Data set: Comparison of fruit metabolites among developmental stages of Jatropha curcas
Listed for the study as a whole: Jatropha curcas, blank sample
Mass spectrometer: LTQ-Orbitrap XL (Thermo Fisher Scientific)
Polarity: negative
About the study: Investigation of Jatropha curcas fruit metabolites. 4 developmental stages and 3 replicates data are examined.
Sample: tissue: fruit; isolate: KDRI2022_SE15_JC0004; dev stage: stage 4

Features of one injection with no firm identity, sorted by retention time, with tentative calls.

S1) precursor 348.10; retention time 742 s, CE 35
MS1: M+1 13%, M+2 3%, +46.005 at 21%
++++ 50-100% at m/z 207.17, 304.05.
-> Ion formula probably C16H18N3O4S-. This scan alone may not settle the call.

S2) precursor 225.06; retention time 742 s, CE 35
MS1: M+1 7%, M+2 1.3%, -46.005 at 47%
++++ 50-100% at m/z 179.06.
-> Ion formula probably C7H13O8-. This scan alone may not settle the call.

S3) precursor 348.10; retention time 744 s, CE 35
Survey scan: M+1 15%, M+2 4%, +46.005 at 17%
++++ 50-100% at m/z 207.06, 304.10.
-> Tentatively Ampicillin, CC1(C)SC2C(NC(=O)C(N)c3ccccc3)C(=O)N2C1C(=O)O or a related isomer (C16H19N3O4S, [M-H]-). This scan alone may not settle the call. Confidence 0.68.
Possible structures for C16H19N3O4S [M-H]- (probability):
Ampicillin, CC1(C)SC2C(NC(=O)C(N)c3ccccc3)C(=O)N2C1C(=O)O 0.68
Penicillin T, CC1(C)SC2C(NC(=O)Cc3ccc(N)cc3)C(=O)N2C1C(=O)O 0.03
not listed 0.29

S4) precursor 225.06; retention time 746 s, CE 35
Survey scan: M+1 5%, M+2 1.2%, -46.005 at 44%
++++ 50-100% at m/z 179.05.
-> Ion formula probably C7H13O8-. This scan alone may not settle the call.

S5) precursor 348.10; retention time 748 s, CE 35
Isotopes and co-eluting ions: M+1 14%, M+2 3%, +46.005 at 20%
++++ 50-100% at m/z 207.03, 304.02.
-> Tentatively Ampicillin, CC1(C)SC2C(NC(=O)C(N)c3ccccc3)C(=O)N2C1C(=O)O or a related isomer (C16H19N3O4S, [M-H]-). This scan alone may not settle the call. Confidence 0.68.
Possible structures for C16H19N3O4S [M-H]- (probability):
Ampicillin, CC1(C)SC2C(NC(=O)C(N)c3ccccc3)C(=O)N2C1C(=O)O 0.68
Penicillin T, CC1(C)SC2C(NC(=O)Cc3ccc(N)cc3)C(=O)N2C1C(=O)O 0.03
not listed 0.29

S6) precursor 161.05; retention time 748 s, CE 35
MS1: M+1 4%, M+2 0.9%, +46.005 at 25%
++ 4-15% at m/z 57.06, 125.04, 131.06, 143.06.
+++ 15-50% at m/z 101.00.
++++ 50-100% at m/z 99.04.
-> Ion formula probably C6H9O5-. This scan alone may not settle the call.

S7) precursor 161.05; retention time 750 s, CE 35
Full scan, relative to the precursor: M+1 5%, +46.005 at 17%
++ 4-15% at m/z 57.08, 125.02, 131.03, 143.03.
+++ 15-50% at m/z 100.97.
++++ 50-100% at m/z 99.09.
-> Ion formula probably C6H9O5-. This scan alone may not settle the call.

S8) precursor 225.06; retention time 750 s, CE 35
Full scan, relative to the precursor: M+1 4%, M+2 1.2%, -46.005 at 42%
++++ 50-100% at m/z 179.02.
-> Ion formula probably C7H13O8-. This scan alone may not settle the call.

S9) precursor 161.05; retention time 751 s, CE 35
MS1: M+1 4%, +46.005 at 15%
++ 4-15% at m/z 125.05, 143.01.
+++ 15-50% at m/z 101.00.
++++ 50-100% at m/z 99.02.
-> Ion formula probably C6H9O5-. This scan alone may not settle the call.

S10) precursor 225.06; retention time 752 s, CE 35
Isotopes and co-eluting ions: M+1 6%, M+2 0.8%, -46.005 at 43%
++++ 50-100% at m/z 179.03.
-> Ion formula probably C7H13O8-. This scan alone may not settle the call.

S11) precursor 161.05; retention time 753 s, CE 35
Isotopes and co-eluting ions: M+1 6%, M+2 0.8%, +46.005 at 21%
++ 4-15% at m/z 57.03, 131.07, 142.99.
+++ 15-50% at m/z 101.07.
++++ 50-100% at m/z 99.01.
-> Ion formula probably C6H9O5-.

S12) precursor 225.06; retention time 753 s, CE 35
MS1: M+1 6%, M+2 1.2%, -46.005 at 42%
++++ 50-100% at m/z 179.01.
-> Ion formula probably C7H13O8-. This scan alone may not settle the call.

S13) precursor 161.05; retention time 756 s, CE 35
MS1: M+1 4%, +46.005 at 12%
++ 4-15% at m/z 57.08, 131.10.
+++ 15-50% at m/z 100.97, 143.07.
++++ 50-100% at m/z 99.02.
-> Ion formula probably C6H9O5-. This scan alone may not settle the call.

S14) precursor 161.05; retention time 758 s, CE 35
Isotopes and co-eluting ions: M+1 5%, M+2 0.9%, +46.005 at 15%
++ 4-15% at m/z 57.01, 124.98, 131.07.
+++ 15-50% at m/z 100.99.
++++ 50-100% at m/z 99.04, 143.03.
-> Ion formula probably C6H9O5-.

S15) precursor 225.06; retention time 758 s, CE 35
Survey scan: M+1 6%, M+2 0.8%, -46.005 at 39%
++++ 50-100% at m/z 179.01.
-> Ion formula probably C7H13O8-. This scan alone may not settle the call.
